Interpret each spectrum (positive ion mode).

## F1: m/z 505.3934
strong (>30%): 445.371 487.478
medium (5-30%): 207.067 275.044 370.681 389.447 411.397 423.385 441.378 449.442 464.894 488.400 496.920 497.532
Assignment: Losses from the precursor: C2H4O2 to 445.371, CH2O2 + H2O to 441.378. No confident formula. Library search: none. Retention time: 48.7 min.

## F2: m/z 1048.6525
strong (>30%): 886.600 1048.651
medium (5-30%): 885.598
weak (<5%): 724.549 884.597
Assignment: Tentative composition C52H97NNaO18+. The selected precursor is its M+2 isotope peak. Estimated probability 0.60. Retention time: 49.5 min.

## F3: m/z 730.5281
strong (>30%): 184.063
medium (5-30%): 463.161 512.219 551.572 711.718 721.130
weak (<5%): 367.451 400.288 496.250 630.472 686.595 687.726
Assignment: Tentative composition C44H68N5O4+. Estimated probability 0.55. Retention time: 50.7 min.
Candidates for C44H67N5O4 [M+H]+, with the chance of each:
  Ibrexafungerp, CC(C)C(C)C1(C)CCC2(C)C3CCC4C5(COCC4(C)C(OCC(C)(N)C(C)(C)C)C(n4ncnc4-c4ccncc4)C5)C3=CCC2(C)C1C(=O)O: 0.32
  none of these: 0.68
Assigned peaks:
  m/z 184.063 C11H8N2O+•

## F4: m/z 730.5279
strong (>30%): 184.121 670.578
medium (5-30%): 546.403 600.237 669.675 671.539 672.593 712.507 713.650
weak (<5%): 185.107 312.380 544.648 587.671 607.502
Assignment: Tentative composition C38H76NNaO8P+. The selected precursor is its M+2 isotope peak. Retention time: 51.8 min.

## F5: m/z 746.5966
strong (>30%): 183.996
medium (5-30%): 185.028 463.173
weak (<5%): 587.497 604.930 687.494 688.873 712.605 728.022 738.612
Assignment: Tentative formulas, best first: C42H86NO5P2+ (score 0.14, explains 51%). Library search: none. Retention time: 51.9 min.

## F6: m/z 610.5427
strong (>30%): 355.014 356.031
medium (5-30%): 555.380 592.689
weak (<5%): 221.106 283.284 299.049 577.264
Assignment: Reads as siloxane background ion. This scan alone may not settle the call. Estimated probability 0.93. Retention time: 53.2 min.

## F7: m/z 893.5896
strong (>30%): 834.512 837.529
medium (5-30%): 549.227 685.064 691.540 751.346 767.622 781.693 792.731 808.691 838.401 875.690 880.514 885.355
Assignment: Losses from the precursor: C4H8 to 837.529, C3H9N to 834.512. No confident formula. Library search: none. Retention time: 54.5 min.

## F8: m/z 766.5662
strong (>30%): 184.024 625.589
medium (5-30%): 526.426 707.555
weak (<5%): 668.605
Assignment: Tentative composition C44H79NO7P+. The selected precursor is its M+2 isotope peak. Retention time: 55.6 min.

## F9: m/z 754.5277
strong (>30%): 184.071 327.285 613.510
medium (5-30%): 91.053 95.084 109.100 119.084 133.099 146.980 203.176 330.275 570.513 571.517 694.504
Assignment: Losses from the precursor: C2H4O2 to 694.504, C2H8NO4P to 613.510. No confident formula. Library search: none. Retention time: 55.6 min.

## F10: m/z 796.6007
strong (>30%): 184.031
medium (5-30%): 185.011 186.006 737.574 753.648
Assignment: A weak lead: PC O-38:5, C46H84NO7P, [M+H]+. The selected precursor is its M+2 isotope peak. Estimated probability 0.50. Retention time: 55.9 min.

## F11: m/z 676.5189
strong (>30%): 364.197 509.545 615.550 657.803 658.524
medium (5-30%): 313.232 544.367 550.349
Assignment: Reads as inorganic or metal-containing ion. Estimated probability 0.65. Retention time: 57.8 min.

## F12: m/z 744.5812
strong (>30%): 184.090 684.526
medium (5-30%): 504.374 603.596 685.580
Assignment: Tentative formulas, best first: C42H84NO5P2+ (score 0.19, explains 94%). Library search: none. Retention time: 58.8 min.

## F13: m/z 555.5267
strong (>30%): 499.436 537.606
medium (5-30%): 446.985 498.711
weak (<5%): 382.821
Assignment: Reads as inorganic or metal-containing ion. Estimated probability 0.65. Retention time: 58.9 min.

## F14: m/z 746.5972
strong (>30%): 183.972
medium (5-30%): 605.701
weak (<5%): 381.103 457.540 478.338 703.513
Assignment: Tentative formulas, best first: C42H86NO5P2+ (score 0.23, explains 57%). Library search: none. Retention time: 62.3 min.

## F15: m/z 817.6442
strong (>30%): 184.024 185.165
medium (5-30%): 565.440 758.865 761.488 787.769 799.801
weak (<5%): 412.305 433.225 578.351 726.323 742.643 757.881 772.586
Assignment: Tentative composition C45H90N2O8P+. Retention time: 62.5 min.
Assigned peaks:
  m/z 184.024 C7H6NO5+
  m/z 185.165 C10H21N2O+
  m/z 772.586 C43H83NO8P+ loss of C2H7N

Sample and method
Organism or sample type: Homo sapiens
Instrument: LTQ Orbitrap Velos
This injection: extract: MPLEx chloroform/methanol, organic phase (lipids); time: 0 h; strain: Calu-3; treatment: pandemic H1N1 influenza virus (Cal04); method: lipidomics LC-MS/MS, positive mode, C18 column, LTQ Orbitrap Velos; material: cultured lung cells, lipid extract
Data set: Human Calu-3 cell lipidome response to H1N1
